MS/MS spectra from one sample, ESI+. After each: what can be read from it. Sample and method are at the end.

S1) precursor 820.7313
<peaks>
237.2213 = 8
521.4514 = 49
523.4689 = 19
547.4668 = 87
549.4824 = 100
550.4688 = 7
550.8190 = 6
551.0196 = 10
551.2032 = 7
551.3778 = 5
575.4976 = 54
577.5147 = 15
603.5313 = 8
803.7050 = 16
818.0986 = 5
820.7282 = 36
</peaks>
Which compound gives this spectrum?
Composition C51H98NO6+; not identified further. This scan alone may not settle the call. Elutes at 10.1 min.

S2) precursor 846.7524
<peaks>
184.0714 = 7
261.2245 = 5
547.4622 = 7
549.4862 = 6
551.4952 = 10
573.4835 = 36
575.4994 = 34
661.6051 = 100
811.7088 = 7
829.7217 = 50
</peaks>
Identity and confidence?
Composition C53H100NO6+; not identified further. Elutes at 9.2 min.

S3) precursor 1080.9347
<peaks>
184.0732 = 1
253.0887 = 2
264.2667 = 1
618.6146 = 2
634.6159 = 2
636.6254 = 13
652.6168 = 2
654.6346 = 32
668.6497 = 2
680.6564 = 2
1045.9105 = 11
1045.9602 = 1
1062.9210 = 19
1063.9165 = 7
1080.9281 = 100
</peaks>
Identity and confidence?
Mass differences fit NH3 to 1063.9165, H2O + NH3 to 1045.9105. Elutes at 10.1 min.

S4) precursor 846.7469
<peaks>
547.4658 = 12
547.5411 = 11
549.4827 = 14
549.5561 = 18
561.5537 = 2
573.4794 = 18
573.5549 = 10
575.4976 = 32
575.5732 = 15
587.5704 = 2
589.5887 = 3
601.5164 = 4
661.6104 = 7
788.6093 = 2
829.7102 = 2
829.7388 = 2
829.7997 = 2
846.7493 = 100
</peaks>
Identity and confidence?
Composition C53H100NO6+; not identified further. This scan alone may not settle the call. Elutes at 11.3 min.

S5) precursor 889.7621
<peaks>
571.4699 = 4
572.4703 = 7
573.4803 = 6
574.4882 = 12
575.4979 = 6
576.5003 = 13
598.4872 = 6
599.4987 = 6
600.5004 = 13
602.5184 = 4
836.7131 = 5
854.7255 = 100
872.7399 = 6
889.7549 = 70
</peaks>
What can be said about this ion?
Composition C55H102NO7+; not identified further. What was isolated is the M+1 isotope of that ion. Elutes at 9.0 min.

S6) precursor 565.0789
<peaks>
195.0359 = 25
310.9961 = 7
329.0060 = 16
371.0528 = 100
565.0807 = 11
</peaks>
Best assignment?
Candidate ion formulas, none certain: C27H22N2O8PS+ (score 0.09, explains 96%). Elutes at 14.8 min.

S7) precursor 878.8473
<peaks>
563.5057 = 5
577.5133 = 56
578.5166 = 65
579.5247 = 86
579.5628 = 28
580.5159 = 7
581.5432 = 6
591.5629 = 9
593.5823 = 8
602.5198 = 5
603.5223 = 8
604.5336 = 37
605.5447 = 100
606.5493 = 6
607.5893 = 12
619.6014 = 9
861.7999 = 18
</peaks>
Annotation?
Tentative composition C56H112NO5+. Elutes at 11.4 min.

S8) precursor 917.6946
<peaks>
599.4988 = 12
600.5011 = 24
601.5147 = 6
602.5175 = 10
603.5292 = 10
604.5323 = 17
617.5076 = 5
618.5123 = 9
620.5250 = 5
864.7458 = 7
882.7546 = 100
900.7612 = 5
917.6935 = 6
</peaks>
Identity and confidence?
Tentative composition C57H98KO6+. Elutes at 9.4 min.

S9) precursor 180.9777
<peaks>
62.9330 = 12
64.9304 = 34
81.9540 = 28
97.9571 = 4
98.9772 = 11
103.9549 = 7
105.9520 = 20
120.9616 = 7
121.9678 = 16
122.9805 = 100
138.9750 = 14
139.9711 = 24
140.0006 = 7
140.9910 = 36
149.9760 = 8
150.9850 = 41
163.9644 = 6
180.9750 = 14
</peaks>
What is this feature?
Reads as inorganic or metal-containing ion. Elutes at 14.8 min.

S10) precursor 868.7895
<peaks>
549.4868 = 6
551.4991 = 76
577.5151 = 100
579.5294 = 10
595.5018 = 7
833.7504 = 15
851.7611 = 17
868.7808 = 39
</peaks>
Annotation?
Tentative composition C53H106NO7+. Elutes at 9.6 min.

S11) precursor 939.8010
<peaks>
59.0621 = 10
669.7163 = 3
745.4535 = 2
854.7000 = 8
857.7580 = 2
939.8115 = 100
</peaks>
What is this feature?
Tentative composition C59H107N2O6+. This ion alone may not settle the call. Elutes at 13.5 min.

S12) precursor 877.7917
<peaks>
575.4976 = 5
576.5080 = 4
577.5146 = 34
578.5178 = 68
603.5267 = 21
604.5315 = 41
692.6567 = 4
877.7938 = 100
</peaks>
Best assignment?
Tentative composition C55H106NO6+. What was isolated is the M+1 isotope of that ion. Elutes at 17.0 min.

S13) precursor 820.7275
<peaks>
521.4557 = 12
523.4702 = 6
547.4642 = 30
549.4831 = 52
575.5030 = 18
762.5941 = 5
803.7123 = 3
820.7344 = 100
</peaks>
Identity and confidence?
Composition C51H98NO6+; not identified further. Elutes at 11.5 min.
Peak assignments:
521.4557 = C33H61O4+
523.4702 = C33H63O4+
547.4642 = C34H61NO4+•
575.5030 = C37H67O4+
803.7123 = C51H95O6+ loss of NH3
820.7344 = precursor

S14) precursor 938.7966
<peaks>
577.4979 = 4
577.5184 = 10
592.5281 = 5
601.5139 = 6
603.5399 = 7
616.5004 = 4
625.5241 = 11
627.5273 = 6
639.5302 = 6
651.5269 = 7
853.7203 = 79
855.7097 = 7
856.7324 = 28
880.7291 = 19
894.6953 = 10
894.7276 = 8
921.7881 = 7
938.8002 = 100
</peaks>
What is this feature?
Tentative composition C60H106NO6+. What was isolated is the M+2 isotope of that ion. Elutes at 10.4 min.

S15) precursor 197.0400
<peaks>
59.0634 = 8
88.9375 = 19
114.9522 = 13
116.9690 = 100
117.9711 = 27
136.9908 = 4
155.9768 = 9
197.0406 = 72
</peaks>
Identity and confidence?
Reads as inorganic or metal-containing ion. Elutes at 11.9 min.

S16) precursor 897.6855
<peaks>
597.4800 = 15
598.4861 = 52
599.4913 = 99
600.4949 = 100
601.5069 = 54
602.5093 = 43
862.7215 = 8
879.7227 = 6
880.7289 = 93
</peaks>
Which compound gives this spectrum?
Tentative composition C57H94NaO6+. This ion alone may not settle the call. Elutes at 9.9 min.

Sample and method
Species named by the depositors: Mus musculus
Sample metadata: method: positive ion mode; health: control; genotype: db/m control; material: Sciatic Nerve
Project: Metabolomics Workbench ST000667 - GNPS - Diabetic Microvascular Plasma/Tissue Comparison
